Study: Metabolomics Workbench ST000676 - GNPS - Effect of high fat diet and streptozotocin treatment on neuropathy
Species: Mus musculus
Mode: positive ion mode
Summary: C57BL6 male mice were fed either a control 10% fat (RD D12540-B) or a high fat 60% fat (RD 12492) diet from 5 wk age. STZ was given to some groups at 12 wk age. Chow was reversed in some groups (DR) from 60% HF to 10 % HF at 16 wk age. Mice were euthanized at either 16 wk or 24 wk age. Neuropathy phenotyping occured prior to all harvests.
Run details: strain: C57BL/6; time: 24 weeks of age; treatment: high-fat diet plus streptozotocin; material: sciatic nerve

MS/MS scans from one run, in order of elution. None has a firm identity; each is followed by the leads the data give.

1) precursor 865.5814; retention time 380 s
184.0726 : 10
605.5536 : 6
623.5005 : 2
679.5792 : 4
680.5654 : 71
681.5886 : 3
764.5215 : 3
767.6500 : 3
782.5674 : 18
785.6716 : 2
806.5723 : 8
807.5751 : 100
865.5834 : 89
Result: Likely the lipid PS 42:6 (C48H82NO10P, [M+H]+). What was isolated is the M+1 isotope of that ion.

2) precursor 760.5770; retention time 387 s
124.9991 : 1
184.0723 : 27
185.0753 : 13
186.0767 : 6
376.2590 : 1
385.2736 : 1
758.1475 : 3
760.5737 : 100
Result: Likely the lipid PC 34:2 (C42H80NO8P, [M+H]+). What was isolated is the M+2 isotope of that ion.

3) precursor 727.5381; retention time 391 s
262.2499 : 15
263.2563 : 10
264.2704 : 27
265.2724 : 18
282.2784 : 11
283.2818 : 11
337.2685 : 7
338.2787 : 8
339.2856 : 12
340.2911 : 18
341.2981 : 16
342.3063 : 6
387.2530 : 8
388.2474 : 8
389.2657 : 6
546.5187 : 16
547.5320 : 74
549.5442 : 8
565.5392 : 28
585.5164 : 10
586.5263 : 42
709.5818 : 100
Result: Best ion formula, uncertain: C40H76N2O7P+. Another ion of the same compound would help confirm this.

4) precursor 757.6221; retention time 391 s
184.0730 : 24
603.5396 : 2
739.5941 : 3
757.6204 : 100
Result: C43H86N2O6P+; most likely C43H85N2O6P as [M+H]+. No structure assigned. Class: Sphingolipids.
Peak assignments: 757.6204 C43H86N2O6P+ precursor; 184.0730 C5H15NO4P+

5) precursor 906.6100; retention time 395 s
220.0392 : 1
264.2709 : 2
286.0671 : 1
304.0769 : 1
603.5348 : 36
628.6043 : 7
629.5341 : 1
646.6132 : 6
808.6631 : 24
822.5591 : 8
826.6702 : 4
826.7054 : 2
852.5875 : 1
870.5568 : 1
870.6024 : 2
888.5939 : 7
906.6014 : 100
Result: Best ion formula, uncertain: C47H89NO13P+. This scan alone may not settle the call.
Peak assignments: 906.6014 C47H89NO13P+ precursor; 888.5939 C47H87NO12P+; 822.5591 C46H81NO9P+; 646.6132 C42H80NO3+; 603.5348 C39H71O4+

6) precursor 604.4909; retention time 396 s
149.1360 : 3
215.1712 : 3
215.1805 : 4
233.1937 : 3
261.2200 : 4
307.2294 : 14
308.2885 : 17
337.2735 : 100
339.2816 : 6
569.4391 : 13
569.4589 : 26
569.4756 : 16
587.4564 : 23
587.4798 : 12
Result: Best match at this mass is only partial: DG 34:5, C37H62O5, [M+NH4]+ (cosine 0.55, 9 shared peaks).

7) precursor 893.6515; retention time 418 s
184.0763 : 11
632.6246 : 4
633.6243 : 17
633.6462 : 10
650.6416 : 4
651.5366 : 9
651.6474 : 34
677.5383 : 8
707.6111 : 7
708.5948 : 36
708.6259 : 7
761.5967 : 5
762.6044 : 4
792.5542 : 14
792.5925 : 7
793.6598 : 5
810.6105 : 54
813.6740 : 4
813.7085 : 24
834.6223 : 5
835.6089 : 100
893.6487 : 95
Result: Best ion formula, uncertain: C48H94NO11S+. What was isolated is the M+1 isotope of that ion.

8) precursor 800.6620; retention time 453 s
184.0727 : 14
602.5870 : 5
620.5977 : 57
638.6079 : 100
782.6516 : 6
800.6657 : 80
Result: Neutral losses: C6H10O5 to 638.6079, C6H12O6 to 620.5977. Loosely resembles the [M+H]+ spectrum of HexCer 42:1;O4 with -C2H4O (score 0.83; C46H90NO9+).

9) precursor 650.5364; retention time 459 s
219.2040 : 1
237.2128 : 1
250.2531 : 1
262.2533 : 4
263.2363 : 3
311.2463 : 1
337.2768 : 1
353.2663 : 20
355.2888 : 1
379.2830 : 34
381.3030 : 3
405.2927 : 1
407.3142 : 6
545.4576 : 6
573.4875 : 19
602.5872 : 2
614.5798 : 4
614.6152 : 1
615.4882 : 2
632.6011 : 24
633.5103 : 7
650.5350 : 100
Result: Best ion formula, uncertain: C39H72NO6+.
Peak assignments: 650.5350 C39H72NO6+ precursor; 633.5103 C39H69O6+; 573.4875 C37H65O4+; 407.3142 C25H43O4+; 379.2830 C23H39O4+; 353.2663 C21H37O4+; 263.2363 C18H31O+; 262.2533 C18H32N+; 250.2531 C17H32N+

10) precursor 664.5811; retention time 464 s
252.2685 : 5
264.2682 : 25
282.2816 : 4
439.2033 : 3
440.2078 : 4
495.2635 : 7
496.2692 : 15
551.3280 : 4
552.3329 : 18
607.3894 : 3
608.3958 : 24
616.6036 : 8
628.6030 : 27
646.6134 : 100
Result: Best ion formula, uncertain: C41H76NO5+. What was isolated is the M+2 isotope of that ion.

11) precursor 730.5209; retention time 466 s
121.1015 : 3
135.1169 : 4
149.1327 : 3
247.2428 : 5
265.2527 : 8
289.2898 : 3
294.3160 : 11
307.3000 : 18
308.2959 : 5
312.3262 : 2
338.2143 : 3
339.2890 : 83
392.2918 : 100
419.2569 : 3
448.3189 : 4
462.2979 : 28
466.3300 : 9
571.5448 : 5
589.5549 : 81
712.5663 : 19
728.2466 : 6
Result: Tentative formulas, best first: C43H72NO8+ (88% of fragment height).

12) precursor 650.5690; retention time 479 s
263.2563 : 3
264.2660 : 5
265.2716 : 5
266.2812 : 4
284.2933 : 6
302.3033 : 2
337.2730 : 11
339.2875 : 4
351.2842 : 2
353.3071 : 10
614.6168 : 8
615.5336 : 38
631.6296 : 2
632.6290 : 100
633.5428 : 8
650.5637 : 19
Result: Ion formula C40H76NO5+; adduct and structure open.

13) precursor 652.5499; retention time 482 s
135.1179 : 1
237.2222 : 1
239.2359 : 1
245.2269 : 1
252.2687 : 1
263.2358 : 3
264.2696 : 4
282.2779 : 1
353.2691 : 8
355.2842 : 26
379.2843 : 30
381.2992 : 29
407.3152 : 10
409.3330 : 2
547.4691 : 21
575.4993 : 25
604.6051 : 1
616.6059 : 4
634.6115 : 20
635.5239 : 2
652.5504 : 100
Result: Best ion formula, uncertain: C39H74NO6+.
Peak assignments: 652.5504 C39H74NO6+ precursor; 635.5239 C39H71O6+; 575.4993 C37H67O4+; 547.4691 C35H63O4+; 407.3152 C25H43O4+; 381.2992 C23H41O4+; 379.2843 C23H39O4+; 355.2842 C21H39O4+; 353.2691 C21H37O4+; 264.2696 C18H34N+; 263.2358 C18H31O+

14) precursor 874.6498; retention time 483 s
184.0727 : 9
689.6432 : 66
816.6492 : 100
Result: Ion formula C48H93NO10P+; adduct and structure open.

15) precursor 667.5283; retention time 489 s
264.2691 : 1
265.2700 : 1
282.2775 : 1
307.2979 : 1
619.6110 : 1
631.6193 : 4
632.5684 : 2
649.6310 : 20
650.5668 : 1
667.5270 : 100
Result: Ion formula C41H72NaO5+; adduct and structure open. Another ion of the same compound would help confirm this.
